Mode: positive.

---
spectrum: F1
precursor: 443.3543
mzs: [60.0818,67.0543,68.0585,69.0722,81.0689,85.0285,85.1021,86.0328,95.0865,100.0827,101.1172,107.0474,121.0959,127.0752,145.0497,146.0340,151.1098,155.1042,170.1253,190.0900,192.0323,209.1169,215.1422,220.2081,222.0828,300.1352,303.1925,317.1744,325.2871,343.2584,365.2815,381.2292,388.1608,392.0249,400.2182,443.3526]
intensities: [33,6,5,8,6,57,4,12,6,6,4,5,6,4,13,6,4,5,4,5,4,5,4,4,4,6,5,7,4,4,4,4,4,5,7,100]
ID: Fragments with one fitting formula: 121.0959 C4H13N2O2+, 95.0865 C7H11+, 85.1021 C6H13+, 85.0285 C4H5O2+, 67.0543 C5H7+, 60.0818 C3H10N+. Possible markers: 85.0285 (the acylcarnitine marker).

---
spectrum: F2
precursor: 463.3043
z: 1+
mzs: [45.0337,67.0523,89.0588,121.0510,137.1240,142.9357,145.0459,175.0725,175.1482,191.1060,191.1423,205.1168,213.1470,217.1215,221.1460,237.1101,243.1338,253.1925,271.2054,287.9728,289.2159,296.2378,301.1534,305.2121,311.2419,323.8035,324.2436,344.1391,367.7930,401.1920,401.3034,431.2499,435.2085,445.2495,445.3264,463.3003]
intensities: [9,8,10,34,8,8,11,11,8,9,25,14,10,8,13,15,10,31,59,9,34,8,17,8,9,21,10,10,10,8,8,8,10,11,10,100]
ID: Fragments with one fitting formula: 89.0588 C4H9O2+, 45.0337 C2H5O+. Possible markers: 89.0588 (polyethylene glycol unit).

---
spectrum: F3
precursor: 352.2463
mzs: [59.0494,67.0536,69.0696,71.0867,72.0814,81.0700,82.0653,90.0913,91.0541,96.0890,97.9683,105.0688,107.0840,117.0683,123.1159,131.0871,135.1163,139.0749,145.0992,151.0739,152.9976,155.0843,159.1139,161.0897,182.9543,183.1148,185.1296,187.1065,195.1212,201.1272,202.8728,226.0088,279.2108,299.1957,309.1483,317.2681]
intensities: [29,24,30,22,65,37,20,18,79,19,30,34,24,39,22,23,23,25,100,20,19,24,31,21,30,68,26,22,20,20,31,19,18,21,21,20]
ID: Tentative composition C20H34NO4+. The call may need more than this one scan. Much of the strong signal is not assigned to this ion.

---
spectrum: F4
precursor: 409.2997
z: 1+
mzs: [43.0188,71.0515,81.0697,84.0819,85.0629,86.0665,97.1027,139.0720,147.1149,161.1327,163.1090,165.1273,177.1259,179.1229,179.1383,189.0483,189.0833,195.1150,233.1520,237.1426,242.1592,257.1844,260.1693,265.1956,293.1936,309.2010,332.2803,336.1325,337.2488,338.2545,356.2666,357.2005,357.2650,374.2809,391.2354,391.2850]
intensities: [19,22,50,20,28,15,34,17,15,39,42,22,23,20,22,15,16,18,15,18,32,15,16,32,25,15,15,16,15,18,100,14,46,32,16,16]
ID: Fragments with one fitting formula: 161.1327 C12H17+, 84.0819 C5H10N+, 81.0697 C6H9+, 43.0188 C2H3O+. Possible markers: 84.0819 (lysine or pipecolate immonium).

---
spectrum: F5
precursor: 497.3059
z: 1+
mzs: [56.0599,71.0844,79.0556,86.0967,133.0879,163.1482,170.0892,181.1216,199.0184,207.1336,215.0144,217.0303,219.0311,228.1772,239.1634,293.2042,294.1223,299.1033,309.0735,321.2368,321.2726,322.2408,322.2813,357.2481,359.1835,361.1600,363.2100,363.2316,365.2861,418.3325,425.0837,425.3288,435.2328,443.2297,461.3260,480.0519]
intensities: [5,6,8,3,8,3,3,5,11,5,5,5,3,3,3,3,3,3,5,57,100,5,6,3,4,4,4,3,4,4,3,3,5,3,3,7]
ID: Losses from the precursor: C6H8O6 to 321.2726. Fragments with one fitting formula: 71.0844 C5H11+.

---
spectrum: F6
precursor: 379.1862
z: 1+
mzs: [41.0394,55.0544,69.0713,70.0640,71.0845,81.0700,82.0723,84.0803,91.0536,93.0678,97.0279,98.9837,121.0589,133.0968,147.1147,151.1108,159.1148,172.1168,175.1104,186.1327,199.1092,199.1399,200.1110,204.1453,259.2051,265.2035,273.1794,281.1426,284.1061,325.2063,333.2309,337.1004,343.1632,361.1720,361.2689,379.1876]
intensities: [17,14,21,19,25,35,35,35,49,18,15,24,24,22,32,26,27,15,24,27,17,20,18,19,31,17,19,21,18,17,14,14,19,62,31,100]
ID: Losses from the precursor: 2 H2O to 343.1632. Fragments with one fitting formula: 91.0536 C7H7+, 84.0803 C5H10N+, 81.0700 C6H9+, 71.0845 C5H11+, 70.0640 C4H8N+, 55.0544 C4H7+, 41.0394 C3H5+. Possible markers: 91.0536 (benzyl or tropylium), 84.0803 (lysine or pipecolate immonium), 70.0640 (proline immonium).

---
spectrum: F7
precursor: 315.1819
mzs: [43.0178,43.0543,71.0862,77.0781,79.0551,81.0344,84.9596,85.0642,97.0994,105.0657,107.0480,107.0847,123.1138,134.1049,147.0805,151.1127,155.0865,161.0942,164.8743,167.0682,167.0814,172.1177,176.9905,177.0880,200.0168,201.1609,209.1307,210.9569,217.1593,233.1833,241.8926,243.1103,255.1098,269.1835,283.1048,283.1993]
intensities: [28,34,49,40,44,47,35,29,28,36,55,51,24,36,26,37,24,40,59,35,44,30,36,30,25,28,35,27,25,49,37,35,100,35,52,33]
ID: Fragments with one fitting formula: 155.0865 C12H11+, 151.1127 C10H15O+, 81.0344 C5H5O+, 79.0551 C6H7+, 71.0862 C5H11+, 43.0543 C3H7+, 43.0178 C2H3O+.

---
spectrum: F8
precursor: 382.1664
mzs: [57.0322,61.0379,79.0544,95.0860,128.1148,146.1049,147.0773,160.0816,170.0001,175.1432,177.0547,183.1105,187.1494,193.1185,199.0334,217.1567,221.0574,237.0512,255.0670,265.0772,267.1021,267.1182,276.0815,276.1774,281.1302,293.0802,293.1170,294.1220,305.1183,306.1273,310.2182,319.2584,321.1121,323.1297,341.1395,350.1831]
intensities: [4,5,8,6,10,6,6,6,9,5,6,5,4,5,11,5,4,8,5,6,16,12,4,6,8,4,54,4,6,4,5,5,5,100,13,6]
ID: Fragments with one fitting formula: 95.0860 C7H11+, 79.0544 C6H7+.

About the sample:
Sample origin: Homo sapiens
Instrument: 6545 Q-TOF LC/MS
Study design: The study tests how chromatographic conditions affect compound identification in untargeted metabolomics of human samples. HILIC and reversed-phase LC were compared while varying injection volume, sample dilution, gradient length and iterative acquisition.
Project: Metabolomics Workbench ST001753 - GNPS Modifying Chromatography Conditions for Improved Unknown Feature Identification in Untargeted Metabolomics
Tags: GNPS
MassIVE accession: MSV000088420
